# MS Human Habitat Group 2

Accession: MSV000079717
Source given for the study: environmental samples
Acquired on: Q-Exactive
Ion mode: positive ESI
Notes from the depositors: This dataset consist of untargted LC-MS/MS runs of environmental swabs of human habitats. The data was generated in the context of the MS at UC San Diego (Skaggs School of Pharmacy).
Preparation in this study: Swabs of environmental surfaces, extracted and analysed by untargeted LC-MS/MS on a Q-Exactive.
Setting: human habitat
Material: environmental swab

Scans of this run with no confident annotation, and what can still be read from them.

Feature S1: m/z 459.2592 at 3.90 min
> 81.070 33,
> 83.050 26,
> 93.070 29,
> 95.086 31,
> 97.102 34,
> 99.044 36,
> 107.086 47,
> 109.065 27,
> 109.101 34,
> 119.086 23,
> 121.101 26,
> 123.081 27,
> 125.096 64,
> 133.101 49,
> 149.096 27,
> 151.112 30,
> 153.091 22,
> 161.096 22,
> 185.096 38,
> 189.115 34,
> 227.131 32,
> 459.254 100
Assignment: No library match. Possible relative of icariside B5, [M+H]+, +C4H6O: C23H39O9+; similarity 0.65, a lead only. Tentative formulas, best first: C24H35N4O5+ 0.10. Fragments with one fitting formula: 133.101 C10H13+, 121.101 C9H13+, 119.086 C9H11+, 109.101 C8H13+, 109.065 C7H9O+, 107.086 C8H11+, 99.044 C5H7O2+, 97.102 C7H13+, 95.086 C7H11+, 93.070 C7H9+, 83.050 C5H7O+, 81.070 C6H9+.

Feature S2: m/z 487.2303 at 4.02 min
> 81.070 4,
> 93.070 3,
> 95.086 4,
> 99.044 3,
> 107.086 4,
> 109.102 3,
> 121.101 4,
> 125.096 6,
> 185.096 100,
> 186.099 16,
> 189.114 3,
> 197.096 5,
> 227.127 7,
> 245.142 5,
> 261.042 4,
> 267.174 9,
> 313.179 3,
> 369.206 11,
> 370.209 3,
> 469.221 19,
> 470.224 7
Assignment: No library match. Formula: undetermined. Losses from the precursor: H2O to 469.221.

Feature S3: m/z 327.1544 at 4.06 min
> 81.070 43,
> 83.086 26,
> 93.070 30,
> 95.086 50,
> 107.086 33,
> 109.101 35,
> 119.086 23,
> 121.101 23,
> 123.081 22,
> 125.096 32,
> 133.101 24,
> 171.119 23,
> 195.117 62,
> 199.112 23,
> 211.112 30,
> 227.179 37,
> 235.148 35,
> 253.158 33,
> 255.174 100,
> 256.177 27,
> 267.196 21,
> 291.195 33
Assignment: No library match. Formula: undetermined. Fragments with one fitting formula: 133.101 C10H13+, 121.101 C9H13+, 119.086 C9H11+, 109.101 C8H13+, 107.086 C8H11+, 95.086 C7H11+, 93.070 C7H9+, 83.086 C6H11+, 81.070 C6H9+.

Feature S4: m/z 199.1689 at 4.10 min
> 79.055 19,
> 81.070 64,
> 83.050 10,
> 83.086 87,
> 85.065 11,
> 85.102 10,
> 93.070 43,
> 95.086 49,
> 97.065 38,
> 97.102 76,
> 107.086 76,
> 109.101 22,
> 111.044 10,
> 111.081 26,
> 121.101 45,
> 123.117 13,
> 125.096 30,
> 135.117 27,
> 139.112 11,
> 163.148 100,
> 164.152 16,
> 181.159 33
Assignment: Tentatively 5-Dodecanolide, CCCCCCCC1CCCC(=O)O1 (C12H22O2, [M+H]+). Class: Lactones.
Peak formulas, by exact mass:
- m/z 79.055 C6H7+
- m/z 81.070 C6H9+
- m/z 83.050 C5H7O+
- m/z 83.086 C6H11+
- m/z 85.065 C5H9O+
- m/z 85.102 C6H13+
- m/z 93.070 C7H9+
- m/z 95.086 C7H11+
- m/z 97.065 C6H9O+
- m/z 97.102 C7H13+
- m/z 107.086 C8H11+ (C4H12O2 lost)
- m/z 109.101 C8H13+ (C4H10O2 lost)
- m/z 111.081 C7H11O+ (C5H12O lost)
- m/z 121.101 C9H13+ (C3H10O2 lost)
- m/z 123.117 C9H15+ (C3H8O2 lost)
- m/z 135.117 C10H15+ (C2H8O2 lost)
- m/z 139.112 C9H15O+ (C3H8O lost)
- m/z 163.148 C12H19+ (2 H2O lost)
- m/z 181.159 C12H21O+ (H2O lost)
Possible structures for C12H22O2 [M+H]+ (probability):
- 0.69 5-Dodecanolide, CCCCCCCC1CCCC(=O)O1
- 0.05 gamma-Dodecalactone, CCCCCCCCC1CCC(=O)O1
- 0.05 7-Hexyloxepan-2-one, CCCCCCC1CCCCC(=O)O1
- 0.21 none of these

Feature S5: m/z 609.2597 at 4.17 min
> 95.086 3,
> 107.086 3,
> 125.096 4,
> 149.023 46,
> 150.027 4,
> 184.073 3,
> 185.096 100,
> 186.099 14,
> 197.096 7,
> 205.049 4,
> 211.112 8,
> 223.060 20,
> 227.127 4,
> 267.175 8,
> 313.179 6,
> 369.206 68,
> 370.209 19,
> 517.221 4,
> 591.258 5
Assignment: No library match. Tentative formulas, best first: C36H37N2O7+ 0.10.

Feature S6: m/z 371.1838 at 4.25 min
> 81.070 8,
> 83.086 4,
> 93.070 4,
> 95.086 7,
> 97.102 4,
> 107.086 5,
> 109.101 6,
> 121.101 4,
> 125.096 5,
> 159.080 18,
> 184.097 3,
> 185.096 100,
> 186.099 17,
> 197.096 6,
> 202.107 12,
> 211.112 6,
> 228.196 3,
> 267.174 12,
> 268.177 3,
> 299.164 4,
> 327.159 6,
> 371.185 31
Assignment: Best ion formula, uncertain: C22H27O5+.
Peak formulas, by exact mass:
- m/z 81.070 C6H9+
- m/z 93.070 C7H9+
- m/z 95.086 C7H11+
- m/z 97.102 C7H13+
- m/z 107.086 C8H11+
- m/z 109.101 C8H13+
- m/z 159.080 C11H11O+
- m/z 185.096 C13H13O+
- m/z 197.096 C14H13O+
- m/z 211.112 C15H15O+
- m/z 267.174 C19H23O+
- m/z 327.159 C20H23O4+ (C2H4O lost)
- m/z 371.185 precursor

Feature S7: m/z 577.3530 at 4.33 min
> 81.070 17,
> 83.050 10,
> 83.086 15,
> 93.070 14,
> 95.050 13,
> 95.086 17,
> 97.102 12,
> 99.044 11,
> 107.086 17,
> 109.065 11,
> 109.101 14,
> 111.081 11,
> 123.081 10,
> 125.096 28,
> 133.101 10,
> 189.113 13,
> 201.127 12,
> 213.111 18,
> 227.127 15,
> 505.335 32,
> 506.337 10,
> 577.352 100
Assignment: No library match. Formula: undetermined. Fragments with one fitting formula: 133.101 C10H13+, 111.081 C7H11O+, 109.101 C8H13+, 109.065 C7H9O+, 107.086 C8H11+, 99.044 C5H7O2+, 97.102 C7H13+, 95.086 C7H11+, 95.050 C6H7O+, 93.070 C7H9+, 83.086 C6H11+, 83.050 C5H7O+, 81.070 C6H9+.

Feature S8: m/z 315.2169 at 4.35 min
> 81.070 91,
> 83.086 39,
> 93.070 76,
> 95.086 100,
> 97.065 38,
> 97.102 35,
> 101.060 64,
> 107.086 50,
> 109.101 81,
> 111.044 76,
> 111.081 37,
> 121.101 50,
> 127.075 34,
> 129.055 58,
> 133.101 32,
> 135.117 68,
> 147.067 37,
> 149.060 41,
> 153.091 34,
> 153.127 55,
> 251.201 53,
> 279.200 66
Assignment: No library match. Formula: undetermined. Losses from the precursor: CH2O2 + H2O to 251.201. Fragments with one fitting formula: 135.117 C10H15+, 129.055 C6H9O3+, 127.075 C7H11O2+, 121.101 C9H13+, 111.081 C7H11O+, 111.044 C6H7O2+, 109.101 C8H13+, 107.086 C8H11+, 101.060 C5H9O2+, 97.102 C7H13+, 97.065 C6H9O+, 95.086 C7H11+, 93.070 C7H9+, 83.086 C6H11+, 81.070 C6H9+.

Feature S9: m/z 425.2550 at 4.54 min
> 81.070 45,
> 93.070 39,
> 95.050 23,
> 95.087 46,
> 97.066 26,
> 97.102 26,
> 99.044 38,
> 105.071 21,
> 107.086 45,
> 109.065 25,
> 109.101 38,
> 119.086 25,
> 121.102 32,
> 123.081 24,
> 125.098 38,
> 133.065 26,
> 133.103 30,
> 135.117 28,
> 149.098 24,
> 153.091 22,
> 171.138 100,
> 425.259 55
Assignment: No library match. Formula: undetermined. Fragments with one fitting formula: 135.117 C10H15+, 121.102 C9H13+, 119.086 C9H11+, 109.101 C8H13+, 109.065 C7H9O+, 107.086 C8H11+, 99.044 C5H7O2+, 97.102 C7H13+, 95.050 C6H7O+, 93.070 C7H9+, 81.070 C6H9+.

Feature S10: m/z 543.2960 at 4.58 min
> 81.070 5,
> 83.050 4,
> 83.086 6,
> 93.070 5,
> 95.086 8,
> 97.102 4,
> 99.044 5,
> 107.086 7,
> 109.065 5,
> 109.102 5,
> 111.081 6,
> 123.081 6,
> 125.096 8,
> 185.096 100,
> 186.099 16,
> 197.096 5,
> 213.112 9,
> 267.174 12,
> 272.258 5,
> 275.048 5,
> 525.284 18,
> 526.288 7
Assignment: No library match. Tentative formulas, best first: C32H39N4O4+ 0.22. Fragments with one fitting formula: 111.081 C7H11O+, 107.086 C8H11+, 99.044 C5H7O2+, 95.086 C7H11+, 93.070 C7H9+, 83.086 C6H11+, 81.070 C6H9+.

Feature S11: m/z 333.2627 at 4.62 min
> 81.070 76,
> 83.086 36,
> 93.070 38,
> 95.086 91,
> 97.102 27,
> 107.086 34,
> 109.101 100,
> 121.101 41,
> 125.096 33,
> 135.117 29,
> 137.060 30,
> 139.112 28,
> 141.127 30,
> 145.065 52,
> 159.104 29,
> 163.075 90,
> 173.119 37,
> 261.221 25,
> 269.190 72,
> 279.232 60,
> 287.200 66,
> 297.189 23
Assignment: Likely formula C18H36O5 ([M+H]+, ion C18H37O5+). This scan alone may not settle the call.
Peak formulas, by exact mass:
- m/z 81.070 C6H9+
- m/z 83.086 C6H11+
- m/z 93.070 C7H9+
- m/z 95.086 C7H11+
- m/z 97.102 C7H13+
- m/z 107.086 C8H11+
- m/z 109.101 C8H13+
- m/z 121.101 C9H13+
- m/z 135.117 C10H15+
- m/z 137.060 C8H9O2+
- m/z 139.112 C9H15O+
- m/z 141.127 C9H17O+
- m/z 261.221 C18H29O+ (H8O4 lost)
- m/z 279.232 C18H31O2+ (3 H2O lost)

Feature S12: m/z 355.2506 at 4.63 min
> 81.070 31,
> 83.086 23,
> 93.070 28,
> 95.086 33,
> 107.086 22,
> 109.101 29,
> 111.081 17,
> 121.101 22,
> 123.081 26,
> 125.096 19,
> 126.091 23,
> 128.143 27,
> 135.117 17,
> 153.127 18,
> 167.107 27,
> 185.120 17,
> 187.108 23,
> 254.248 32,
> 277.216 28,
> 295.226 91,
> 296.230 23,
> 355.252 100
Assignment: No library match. Formula: undetermined. Fragments with one fitting formula: 135.117 C10H15+, 128.143 C8H18N+, 126.091 C7H12NO+, 121.101 C9H13+, 111.081 C7H11O+, 109.101 C8H13+, 107.086 C8H11+, 95.086 C7H11+, 93.070 C7H9+, 83.086 C6H11+, 81.070 C6H9+.

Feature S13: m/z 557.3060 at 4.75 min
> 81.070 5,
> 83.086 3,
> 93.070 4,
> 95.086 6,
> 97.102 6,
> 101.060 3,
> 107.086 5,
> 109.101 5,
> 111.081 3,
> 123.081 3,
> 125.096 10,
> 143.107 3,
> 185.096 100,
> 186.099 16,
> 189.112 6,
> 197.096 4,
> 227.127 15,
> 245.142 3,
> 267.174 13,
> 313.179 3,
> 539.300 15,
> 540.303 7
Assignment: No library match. Tentative formulas, best first: C27H45N2O10+ 0.35. Fragments with one fitting formula: 107.086 C8H11+, 97.102 C7H13+, 95.086 C7H11+.

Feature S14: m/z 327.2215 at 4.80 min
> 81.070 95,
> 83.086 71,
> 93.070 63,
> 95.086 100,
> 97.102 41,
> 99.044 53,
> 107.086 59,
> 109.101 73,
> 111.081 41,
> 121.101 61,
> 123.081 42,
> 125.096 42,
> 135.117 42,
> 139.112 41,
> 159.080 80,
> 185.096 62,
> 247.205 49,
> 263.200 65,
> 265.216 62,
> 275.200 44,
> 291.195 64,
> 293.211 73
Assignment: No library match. Formula: undetermined. Fragments with one fitting formula: 135.117 C10H15+, 121.101 C9H13+, 111.081 C7H11O+, 109.101 C8H13+, 107.086 C8H11+, 99.044 C5H7O2+, 97.102 C7H13+, 95.086 C7H11+, 93.070 C7H9+, 83.086 C6H11+, 81.070 C6H9+.

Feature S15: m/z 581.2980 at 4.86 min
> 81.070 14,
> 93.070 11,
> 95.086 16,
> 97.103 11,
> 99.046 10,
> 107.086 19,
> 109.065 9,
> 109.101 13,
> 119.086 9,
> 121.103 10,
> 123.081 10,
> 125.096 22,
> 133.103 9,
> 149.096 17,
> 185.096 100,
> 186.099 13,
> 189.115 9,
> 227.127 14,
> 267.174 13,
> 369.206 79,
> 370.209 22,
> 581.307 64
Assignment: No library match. Formula: undetermined. Fragments with one fitting formula: 119.086 C9H11+, 109.101 C8H13+, 109.065 C7H9O+, 107.086 C8H11+, 95.086 C7H11+, 93.070 C7H9+, 81.070 C6H9+.

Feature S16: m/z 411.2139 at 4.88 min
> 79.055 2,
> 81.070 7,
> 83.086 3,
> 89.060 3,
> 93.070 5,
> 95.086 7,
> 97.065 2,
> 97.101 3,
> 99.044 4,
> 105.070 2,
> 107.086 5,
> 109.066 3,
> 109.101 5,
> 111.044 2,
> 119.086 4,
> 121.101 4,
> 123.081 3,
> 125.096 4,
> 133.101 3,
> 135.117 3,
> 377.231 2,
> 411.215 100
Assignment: Best ion formula, uncertain: C23H32NaO5+.
Peak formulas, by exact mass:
- m/z 79.055 C6H7+
- m/z 81.070 C6H9+
- m/z 83.086 C6H11+
- m/z 93.070 C7H9+
- m/z 95.086 C7H11+
- m/z 97.065 C6H9O+
- m/z 97.101 C7H13+
- m/z 99.044 C5H7O2+
- m/z 105.070 C8H9+
- m/z 107.086 C8H11+
- m/z 109.101 C8H13+
- m/z 111.044 C6H7O2+
- m/z 119.086 C9H11+
- m/z 121.101 C9H13+
- m/z 133.101 C10H13+
- m/z 135.117 C10H15+
- m/z 411.215 precursor

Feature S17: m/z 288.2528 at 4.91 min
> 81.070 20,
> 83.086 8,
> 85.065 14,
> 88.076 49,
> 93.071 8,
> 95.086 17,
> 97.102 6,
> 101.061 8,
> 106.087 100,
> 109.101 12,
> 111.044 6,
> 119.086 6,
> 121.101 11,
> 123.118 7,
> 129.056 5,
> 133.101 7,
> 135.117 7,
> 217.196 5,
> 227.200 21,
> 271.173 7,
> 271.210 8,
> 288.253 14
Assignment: Tentatively Lauryl diethanolamide, CCCCCCCCCCCC(=O)N(CCO)CCO or a related isomer (C16H33NO3, [M+H]+).
Peak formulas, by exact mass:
- m/z 81.070 C6H9+
- m/z 83.086 C6H11+
- m/z 85.065 C5H9O+
- m/z 88.076 C4H10NO+
- m/z 95.086 C7H11+
- m/z 97.102 C7H13+
- m/z 106.087 C4H12NO2+
- m/z 109.101 C8H13+
- m/z 111.044 C6H7O2+
- m/z 119.086 C9H11+
- m/z 121.101 C9H13+
- m/z 133.101 C10H13+
- m/z 135.117 C10H15+
- m/z 217.196 C16H25+ (H9NO3 lost)
- m/z 227.200 C14H27O2+ (C2H7NO lost)
- m/z 288.253 precursor
Possible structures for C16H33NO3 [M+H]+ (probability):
- 0.63 Lauryl diethanolamide, CCCCCCCCCCCC(=O)N(CCO)CCO
- 0.37 none of these

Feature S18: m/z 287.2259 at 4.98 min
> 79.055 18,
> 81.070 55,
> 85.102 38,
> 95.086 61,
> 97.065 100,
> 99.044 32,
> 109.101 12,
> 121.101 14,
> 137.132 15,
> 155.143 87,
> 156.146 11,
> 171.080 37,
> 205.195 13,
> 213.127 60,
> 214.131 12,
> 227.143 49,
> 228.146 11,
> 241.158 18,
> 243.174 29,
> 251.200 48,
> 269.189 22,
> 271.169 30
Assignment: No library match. Formula: undetermined. Fragments with one fitting formula: 137.132 C10H17+, 109.101 C8H13+, 95.086 C7H11+, 85.102 C6H13+, 81.070 C6H9+, 79.055 C6H7+.

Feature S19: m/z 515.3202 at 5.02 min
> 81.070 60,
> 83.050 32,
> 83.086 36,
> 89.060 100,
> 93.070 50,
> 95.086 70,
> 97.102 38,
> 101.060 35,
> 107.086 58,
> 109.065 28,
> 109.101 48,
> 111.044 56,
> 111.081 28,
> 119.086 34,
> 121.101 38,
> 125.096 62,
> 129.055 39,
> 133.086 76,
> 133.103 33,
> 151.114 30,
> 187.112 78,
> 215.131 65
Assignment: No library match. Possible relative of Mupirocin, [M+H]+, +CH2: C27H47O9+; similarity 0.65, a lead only. Formula: undetermined. Fragments with one fitting formula: 129.055 C6H9O3+, 121.101 C9H13+, 119.086 C9H11+, 111.081 C7H11O+, 111.044 C6H7O2+, 109.101 C8H13+, 109.065 C7H9O+, 107.086 C8H11+, 101.060 C5H9O2+, 97.102 C7H13+, 95.086 C7H11+, 93.070 C7H9+, 89.060 C4H9O2+, 83.086 C6H11+, 83.050 C5H7O+, 81.070 C6H9+. Possible markers: 89.060 (polyethylene glycol unit).

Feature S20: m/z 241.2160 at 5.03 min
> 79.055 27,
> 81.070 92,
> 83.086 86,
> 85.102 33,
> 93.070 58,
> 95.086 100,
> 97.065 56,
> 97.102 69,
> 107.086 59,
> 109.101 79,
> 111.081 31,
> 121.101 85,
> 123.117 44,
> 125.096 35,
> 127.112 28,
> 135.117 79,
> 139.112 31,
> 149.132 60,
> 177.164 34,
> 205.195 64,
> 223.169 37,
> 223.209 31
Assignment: Likely formula C15H28O2 ([M+H]+, ion C15H29O2+).
Peak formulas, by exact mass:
- m/z 79.055 C6H7+
- m/z 81.070 C6H9+
- m/z 83.086 C6H11+
- m/z 85.102 C6H13+
- m/z 93.070 C7H9+
- m/z 95.086 C7H11+
- m/z 97.065 C6H9O+
- m/z 97.102 C7H13+
- m/z 107.086 C8H11+
- m/z 109.101 C8H13+
- m/z 111.081 C7H11O+
- m/z 121.101 C9H13+
- m/z 123.117 C9H15+
- m/z 127.112 C8H15O+
- m/z 139.112 C9H15O+
- m/z 177.164 C13H21+ (C2H8O2 lost)
- m/z 205.195 C15H25+ (2 H2O lost)

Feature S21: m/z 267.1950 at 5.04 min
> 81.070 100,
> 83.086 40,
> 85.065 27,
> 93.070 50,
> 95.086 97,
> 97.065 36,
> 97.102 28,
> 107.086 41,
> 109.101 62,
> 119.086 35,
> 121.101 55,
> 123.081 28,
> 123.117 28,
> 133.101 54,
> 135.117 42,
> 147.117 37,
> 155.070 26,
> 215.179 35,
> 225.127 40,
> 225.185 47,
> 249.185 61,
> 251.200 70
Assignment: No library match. Formula: undetermined. Losses from the precursor: H2O to 249.185, C2H2O to 225.185. Fragments with one fitting formula: 147.117 C11H15+, 135.117 C10H15+, 133.101 C10H13+, 123.117 C9H15+, 121.101 C9H13+, 119.086 C9H11+, 109.101 C8H13+, 107.086 C8H11+, 97.102 C7H13+, 97.065 C6H9O+, 95.086 C7H11+, 93.070 C7H9+, 85.065 C5H9O+, 83.086 C6H11+, 81.070 C6H9+.

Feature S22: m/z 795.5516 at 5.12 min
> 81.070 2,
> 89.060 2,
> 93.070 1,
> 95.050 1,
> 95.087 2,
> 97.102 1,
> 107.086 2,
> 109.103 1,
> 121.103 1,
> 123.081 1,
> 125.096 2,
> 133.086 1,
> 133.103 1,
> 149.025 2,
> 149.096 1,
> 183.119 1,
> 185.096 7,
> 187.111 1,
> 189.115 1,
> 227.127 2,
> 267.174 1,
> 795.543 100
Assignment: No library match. Formula: undetermined. Fragments with one fitting formula: 133.086 C6H13O3+, 107.086 C8H11+, 97.102 C7H13+, 95.050 C6H7O+, 93.070 C7H9+, 89.060 C4H9O2+, 81.070 C6H9+. Possible markers: 133.086 (polyethylene glycol unit), 89.060 (polyethylene glycol unit).
